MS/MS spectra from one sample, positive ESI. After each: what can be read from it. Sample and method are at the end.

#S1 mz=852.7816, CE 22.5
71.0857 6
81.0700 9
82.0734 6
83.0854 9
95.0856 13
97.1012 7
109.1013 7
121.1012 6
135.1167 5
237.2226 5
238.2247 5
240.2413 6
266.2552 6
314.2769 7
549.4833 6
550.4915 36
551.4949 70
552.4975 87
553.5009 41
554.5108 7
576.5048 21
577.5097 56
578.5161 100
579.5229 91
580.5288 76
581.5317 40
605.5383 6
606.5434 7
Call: By mass alone: 135.1167 C10H15+, 121.1012 C9H13+, 109.1013 C8H13+, 97.1012 C7H13+, 95.0856 C7H11+, 83.0854 C6H11+, 81.0700 C6H9+, 71.0857 C5H11+. tR 857 s.

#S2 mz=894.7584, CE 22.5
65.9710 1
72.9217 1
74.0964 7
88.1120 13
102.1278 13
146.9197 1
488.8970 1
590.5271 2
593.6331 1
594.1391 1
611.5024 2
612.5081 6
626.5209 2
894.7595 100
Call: Best ion formula, uncertain: C56H102NaO6+. The selected precursor is its M+1 isotope peak. tR 864 s.

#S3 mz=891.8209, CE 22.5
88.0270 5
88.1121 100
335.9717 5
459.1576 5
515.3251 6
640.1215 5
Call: Best ion formula, uncertain: C56H108NO6+. The selected precursor is its M+1 isotope peak. Estimated probability 0.89. tR 853 s.

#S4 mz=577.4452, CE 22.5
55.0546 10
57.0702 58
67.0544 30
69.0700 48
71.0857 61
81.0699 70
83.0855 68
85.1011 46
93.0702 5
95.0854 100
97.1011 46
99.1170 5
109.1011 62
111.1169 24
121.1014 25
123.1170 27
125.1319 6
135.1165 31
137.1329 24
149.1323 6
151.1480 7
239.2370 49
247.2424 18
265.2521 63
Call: Best ion formula, uncertain: C33H62NaO6+. The spectrum may be mixed. tR 854 s.
Peak assignments: m/z 55.0546 C4H7+; m/z 57.0702 C4H9+; m/z 67.0544 C5H7+; m/z 69.0700 C5H9+; m/z 71.0857 C5H11+; m/z 81.0699 C6H9+; m/z 83.0855 C6H11+; m/z 85.1011 C6H13+; m/z 93.0702 C7H9+; m/z 95.0854 C7H11+; m/z 97.1011 C7H13+; m/z 99.1170 C7H15+; m/z 109.1011 C8H13+; m/z 111.1169 C8H15+; m/z 121.1014 C9H13+; m/z 123.1170 C9H15+; m/z 125.1319 C9H17+; m/z 135.1165 C10H15+; m/z 137.1329 C10H17+; m/z 149.1323 C11H17+; m/z 151.1480 C11H19+; m/z 239.2370 C16H31O+; m/z 247.2424 C18H31+; m/z 265.2521 C18H33O+

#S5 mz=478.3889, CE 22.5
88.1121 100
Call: Ion formula C29H52NO4+; adduct and structure open. This scan alone may not settle the call. Estimated probability 0.95. tR 842 s.
Peak assignments: m/z 88.1121 C5H14N+

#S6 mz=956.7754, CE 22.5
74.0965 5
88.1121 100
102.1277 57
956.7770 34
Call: By mass alone: 102.1277 C6H16N+, 88.1121 C5H14N+, 74.0965 C4H12N+. The spectrum may be mixed. tR 850 s.

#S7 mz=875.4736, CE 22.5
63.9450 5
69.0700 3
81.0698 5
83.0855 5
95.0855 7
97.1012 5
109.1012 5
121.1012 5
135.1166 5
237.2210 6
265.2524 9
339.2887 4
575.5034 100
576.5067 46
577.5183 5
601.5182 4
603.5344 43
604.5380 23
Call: By mass alone: 95.0855 C7H11+, 83.0855 C6H11+, 81.0698 C6H9+. The spectrum may be mixed. tR 856 s.

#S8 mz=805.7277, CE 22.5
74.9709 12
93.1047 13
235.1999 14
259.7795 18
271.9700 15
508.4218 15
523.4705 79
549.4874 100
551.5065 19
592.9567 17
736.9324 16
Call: Likely formula C51H96O6 ([M+H]+, ion C51H97O6+). Estimated probability 0.81. tR 856 s.
Peak assignments: m/z 523.4705 C33H63O4+; m/z 549.4874 C35H65O4+; m/z 551.5065 C35H67O4+

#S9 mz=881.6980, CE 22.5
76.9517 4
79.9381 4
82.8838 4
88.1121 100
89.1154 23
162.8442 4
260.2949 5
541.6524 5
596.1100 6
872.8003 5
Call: Ion formula C54H98KO6+; adduct and structure open. Another ion of the same compound would help confirm this. Some main peaks are unassigned, so the spectrum may be mixed. tR 843 s.

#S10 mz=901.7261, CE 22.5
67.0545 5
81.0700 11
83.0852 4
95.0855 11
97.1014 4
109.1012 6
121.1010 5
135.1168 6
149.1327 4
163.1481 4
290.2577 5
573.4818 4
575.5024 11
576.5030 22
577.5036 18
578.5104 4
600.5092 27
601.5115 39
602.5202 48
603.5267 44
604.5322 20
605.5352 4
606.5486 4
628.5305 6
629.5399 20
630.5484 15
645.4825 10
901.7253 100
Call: Likely formula C57H98O6 ([M+Na]+, ion C57H98NaO6+). The spectrum may be mixed. tR 841 s.

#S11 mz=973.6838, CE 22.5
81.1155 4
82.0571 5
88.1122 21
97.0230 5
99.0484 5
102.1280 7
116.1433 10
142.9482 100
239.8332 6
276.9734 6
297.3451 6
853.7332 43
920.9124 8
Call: By mass alone: 116.1433 C7H18N+, 102.1280 C6H16N+, 88.1122 C5H14N+. tR 852 s.

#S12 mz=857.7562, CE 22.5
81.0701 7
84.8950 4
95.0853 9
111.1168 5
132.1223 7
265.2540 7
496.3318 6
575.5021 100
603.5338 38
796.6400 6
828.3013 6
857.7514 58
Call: By mass alone: 111.1168 C8H15+, 95.0853 C7H11+, 81.0701 C6H9+. tR 854 s.

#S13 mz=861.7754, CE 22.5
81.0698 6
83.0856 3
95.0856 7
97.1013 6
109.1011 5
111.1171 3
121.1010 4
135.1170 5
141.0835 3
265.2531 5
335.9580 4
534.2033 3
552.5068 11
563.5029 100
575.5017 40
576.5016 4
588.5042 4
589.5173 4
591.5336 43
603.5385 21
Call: By mass alone: 135.1170 C10H15+, 97.1013 C7H13+, 95.0856 C7H11+, 81.0698 C6H9+. tR 860 s.

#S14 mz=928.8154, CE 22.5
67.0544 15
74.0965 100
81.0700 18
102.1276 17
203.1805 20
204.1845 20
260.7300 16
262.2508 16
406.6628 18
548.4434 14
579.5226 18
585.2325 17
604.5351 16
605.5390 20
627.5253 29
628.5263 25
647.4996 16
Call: Best ion formula, uncertain: C59H108NO6+. The selected precursor is its M+2 isotope peak. Estimated probability 0.59. tR 850 s.

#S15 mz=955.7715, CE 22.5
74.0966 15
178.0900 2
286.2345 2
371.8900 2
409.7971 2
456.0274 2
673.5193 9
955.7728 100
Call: Ion formula C61H104NaO6+; adduct and structure open. Another ion of the same compound would help confirm this. tR 850 s.

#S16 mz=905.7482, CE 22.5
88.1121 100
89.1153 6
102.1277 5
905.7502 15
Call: Best ion formula, uncertain: C57H100NaO6+. The selected precursor is its M+2 isotope peak. The spectrum may be mixed. tR 846 s.

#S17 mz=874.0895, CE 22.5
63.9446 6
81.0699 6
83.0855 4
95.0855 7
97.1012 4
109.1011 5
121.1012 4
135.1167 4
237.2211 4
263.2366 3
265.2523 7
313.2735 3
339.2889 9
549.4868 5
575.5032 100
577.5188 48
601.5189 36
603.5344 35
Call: By mass alone: 95.0855 C7H11+, 81.0699 C6H9+. The spectrum may be mixed. tR 858 s.

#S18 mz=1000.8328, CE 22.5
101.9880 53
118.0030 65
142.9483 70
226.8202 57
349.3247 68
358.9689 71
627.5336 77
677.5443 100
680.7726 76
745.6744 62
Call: Best ion formula, uncertain: C65H110NO6+. Some main peaks are unassigned, so the spectrum may be mixed. tR 847 s.

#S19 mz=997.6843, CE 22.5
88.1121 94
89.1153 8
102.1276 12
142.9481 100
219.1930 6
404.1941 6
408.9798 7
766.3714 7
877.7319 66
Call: By mass alone: 102.1276 C6H16N+, 88.1121 C5H14N+. tR 848 s.

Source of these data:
Source: Homo sapiens
Acquired on: Thermo Q Exactive Orbitrap
This injection: time: 24 h; treatment: untreated control; method: Reversed phase; Acquity CSH C18 (100 x 2.1mm, 1.7um); material: HepG2 cells; strain: HepG2
Data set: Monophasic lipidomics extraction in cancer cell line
